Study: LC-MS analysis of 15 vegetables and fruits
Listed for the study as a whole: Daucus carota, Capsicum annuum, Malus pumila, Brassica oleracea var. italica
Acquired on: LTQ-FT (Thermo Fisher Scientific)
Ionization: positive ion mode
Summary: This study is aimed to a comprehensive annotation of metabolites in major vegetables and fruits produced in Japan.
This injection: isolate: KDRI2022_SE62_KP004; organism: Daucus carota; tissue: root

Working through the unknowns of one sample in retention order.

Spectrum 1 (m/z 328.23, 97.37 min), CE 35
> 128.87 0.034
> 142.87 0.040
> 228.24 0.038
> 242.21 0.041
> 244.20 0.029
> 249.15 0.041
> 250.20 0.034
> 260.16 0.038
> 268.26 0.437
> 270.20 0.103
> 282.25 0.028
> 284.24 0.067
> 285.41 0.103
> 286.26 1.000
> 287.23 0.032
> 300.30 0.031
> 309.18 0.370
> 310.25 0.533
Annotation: Best ion formula, uncertain: C21H30NO2+. This spectrum alone may not be enough to confirm it. The spectrum may be mixed.

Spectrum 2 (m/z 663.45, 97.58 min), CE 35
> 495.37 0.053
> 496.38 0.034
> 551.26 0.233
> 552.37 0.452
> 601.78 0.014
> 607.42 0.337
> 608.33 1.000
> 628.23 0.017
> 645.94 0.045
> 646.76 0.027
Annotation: Best ion formula, uncertain: C42H64O4P+. This spectrum alone may not be enough to confirm it.

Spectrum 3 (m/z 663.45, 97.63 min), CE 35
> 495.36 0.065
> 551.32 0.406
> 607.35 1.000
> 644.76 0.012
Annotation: Best ion formula, uncertain: C42H64O4P+. This spectrum alone may not be enough to confirm it.

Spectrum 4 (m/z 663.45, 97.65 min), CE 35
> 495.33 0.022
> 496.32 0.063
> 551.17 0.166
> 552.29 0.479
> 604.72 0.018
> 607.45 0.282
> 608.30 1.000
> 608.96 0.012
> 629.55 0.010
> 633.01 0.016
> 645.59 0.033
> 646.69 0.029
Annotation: Best ion formula, uncertain: C42H64O4P+. This spectrum alone may not be enough to confirm it.

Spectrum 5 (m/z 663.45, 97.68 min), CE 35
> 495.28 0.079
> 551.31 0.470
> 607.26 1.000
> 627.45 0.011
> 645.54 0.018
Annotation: Best ion formula, uncertain: C42H64O4P+. This spectrum alone may not be enough to confirm it.

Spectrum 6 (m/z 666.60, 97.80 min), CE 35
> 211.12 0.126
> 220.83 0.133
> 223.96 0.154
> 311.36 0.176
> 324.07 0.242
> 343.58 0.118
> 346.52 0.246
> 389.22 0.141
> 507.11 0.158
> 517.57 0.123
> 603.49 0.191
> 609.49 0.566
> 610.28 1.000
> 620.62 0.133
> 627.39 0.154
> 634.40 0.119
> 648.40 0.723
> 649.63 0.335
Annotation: Best ion formula, uncertain: C41H80NO5+. This spectrum alone may not be enough to confirm it.

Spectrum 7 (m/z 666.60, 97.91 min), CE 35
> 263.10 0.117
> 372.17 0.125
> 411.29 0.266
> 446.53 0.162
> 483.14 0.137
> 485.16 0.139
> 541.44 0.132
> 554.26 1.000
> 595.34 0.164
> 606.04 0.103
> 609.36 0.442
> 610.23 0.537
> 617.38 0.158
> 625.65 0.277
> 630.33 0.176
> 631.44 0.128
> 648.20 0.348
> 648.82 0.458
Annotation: Best ion formula, uncertain: C41H80NO5+. This spectrum alone may not be enough to confirm it.

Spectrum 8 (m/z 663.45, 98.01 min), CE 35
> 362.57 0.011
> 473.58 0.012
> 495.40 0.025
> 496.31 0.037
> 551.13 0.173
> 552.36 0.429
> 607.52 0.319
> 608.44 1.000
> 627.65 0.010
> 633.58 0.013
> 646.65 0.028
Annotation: Best ion formula, uncertain: C42H64O4P+. This spectrum alone may not be enough to confirm it. Estimated probability 0.83.
Structure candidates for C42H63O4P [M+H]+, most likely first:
- 0.20 Tris(2,4-di-tert-butylphenyl)phosphate, CC(C)(C)c1ccc(OP(=O)(Oc2ccc(C(C)(C)C)cc2C(C)(C)C)Oc2ccc(C(C)(C)C)cc2C(C)(C)C)c(C(C)(C)C)c1
- 0.04 tris[2-(2,4,4-trimethylpentan-2-yl)phenyl] phosphate, CC(C)(C)CC(C)(C)c1ccccc1OP(=O)(Oc1ccccc1C(C)(C)CC(C)(C)C)Oc1ccccc1C(C)(C)CC(C)(C)C
- 0.03 tris[4-(2,4,4-trimethylpentan-2-yl)phenyl] phosphate, CC(C)(C)CC(C)(C)c1ccc(OP(=O)(Oc2ccc(C(C)(C)CC(C)(C)C)cc2)Oc2ccc(C(C)(C)CC(C)(C)C)cc2)cc1
- 0.73 other

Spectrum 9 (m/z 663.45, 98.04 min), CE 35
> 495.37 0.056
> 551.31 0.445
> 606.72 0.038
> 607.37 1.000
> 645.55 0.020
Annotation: Best ion formula, uncertain: C42H64O4P+. This spectrum alone may not be enough to confirm it.

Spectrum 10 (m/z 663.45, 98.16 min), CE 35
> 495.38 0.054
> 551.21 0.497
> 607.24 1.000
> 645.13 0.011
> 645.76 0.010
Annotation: Best ion formula, uncertain: C42H64O4P+. This spectrum alone may not be enough to confirm it.

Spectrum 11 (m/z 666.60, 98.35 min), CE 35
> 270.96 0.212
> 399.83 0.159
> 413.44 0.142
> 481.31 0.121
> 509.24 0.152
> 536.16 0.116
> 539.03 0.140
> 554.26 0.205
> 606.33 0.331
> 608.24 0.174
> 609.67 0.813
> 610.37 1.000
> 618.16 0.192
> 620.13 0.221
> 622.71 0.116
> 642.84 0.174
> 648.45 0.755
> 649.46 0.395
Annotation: Best ion formula, uncertain: C41H80NO5+. This spectrum alone may not be enough to confirm it.

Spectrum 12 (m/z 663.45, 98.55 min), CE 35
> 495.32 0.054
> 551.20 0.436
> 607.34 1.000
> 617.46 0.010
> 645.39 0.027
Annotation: Best ion formula, uncertain: C42H64O4P+. This spectrum alone may not be enough to confirm it.

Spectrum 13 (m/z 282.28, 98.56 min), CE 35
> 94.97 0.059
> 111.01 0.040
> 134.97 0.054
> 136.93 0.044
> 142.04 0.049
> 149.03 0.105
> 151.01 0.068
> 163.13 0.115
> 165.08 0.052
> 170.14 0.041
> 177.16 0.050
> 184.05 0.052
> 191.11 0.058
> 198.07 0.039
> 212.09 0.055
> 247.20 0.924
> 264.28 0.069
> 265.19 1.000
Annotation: Best ion formula, uncertain: C18H36NO+. This spectrum alone may not be enough to confirm it.

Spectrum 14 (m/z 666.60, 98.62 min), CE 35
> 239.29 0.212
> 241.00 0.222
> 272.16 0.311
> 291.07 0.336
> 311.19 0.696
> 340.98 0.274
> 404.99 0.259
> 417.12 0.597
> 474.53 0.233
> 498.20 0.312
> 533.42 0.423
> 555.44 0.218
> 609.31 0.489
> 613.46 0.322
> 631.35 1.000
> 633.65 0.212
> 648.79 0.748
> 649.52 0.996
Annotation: Best ion formula, uncertain: C41H80NO5+. This spectrum alone may not be enough to confirm it.

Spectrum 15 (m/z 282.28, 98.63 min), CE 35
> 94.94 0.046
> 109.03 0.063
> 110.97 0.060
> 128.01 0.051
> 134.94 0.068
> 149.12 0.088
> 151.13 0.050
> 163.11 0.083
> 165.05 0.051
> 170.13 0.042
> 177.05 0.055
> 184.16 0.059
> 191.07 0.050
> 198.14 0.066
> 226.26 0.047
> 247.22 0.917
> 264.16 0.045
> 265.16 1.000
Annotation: Best ion formula, uncertain: C18H36NO+. This spectrum alone may not be enough to confirm it.

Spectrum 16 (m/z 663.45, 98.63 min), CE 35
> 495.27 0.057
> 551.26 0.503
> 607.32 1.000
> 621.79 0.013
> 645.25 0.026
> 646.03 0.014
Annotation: Best ion formula, uncertain: C42H64O4P+. This spectrum alone may not be enough to confirm it.

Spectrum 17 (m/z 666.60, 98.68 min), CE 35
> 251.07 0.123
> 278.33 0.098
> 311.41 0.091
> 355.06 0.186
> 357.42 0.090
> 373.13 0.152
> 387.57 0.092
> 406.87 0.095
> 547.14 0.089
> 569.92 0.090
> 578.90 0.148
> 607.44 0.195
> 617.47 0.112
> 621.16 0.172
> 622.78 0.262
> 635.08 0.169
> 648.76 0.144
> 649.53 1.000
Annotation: Best ion formula, uncertain: C41H80NO5+. This spectrum alone may not be enough to confirm it.

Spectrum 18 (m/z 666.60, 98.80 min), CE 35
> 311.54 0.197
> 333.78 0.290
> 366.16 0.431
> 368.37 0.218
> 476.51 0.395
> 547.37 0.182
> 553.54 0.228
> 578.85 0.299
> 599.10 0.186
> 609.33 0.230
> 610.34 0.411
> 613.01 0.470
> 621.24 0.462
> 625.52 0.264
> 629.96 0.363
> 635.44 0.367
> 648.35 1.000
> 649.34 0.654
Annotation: Best ion formula, uncertain: C41H80NO5+. This spectrum alone may not be enough to confirm it.

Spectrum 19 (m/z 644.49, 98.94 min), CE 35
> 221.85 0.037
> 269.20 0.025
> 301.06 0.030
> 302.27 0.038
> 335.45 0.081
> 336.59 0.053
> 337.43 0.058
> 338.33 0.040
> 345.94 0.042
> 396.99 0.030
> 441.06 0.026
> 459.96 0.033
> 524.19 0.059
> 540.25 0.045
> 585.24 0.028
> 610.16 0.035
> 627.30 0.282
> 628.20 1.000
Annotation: Best ion formula, uncertain: C32H70NO11+. This spectrum alone may not be enough to confirm it.

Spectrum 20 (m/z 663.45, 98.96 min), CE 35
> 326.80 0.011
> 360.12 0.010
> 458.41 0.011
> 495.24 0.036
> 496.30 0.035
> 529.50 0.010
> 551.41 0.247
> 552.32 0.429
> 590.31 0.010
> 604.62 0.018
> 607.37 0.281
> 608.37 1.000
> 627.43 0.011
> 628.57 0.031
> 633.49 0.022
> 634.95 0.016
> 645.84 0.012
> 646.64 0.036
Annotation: Best ion formula, uncertain: C42H64O4P+. This spectrum alone may not be enough to confirm it.

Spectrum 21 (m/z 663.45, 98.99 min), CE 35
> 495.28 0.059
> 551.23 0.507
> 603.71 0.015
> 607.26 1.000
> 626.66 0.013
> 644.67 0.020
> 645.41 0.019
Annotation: Best ion formula, uncertain: C42H64O4P+. This spectrum alone may not be enough to confirm it.

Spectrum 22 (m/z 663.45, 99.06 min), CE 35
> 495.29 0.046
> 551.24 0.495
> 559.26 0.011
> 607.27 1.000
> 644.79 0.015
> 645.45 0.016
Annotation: Best ion formula, uncertain: C42H64O4P+. This spectrum alone may not be enough to confirm it.

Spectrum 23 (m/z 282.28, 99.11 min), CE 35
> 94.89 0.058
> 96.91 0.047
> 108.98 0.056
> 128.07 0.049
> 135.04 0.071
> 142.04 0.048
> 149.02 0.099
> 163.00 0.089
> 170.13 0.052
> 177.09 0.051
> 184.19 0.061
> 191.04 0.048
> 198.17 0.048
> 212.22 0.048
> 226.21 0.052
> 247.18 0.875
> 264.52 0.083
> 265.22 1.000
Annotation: Best ion formula, uncertain: C18H36NO+. This spectrum alone may not be enough to confirm it.

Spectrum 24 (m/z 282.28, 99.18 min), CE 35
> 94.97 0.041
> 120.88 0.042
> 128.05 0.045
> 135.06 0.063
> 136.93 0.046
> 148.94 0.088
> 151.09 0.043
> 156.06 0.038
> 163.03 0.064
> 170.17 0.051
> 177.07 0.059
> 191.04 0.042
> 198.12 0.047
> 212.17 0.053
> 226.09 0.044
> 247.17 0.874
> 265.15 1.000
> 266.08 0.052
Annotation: Best ion formula, uncertain: C18H36NO+. This spectrum alone may not be enough to confirm it.

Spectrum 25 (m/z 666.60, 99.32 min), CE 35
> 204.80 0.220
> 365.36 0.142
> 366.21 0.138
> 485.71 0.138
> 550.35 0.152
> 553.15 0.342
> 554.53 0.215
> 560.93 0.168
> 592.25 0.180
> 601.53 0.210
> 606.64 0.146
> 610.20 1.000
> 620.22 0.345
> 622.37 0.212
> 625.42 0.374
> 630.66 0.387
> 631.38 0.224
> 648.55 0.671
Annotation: Best ion formula, uncertain: C41H80NO5+. This spectrum alone may not be enough to confirm it.
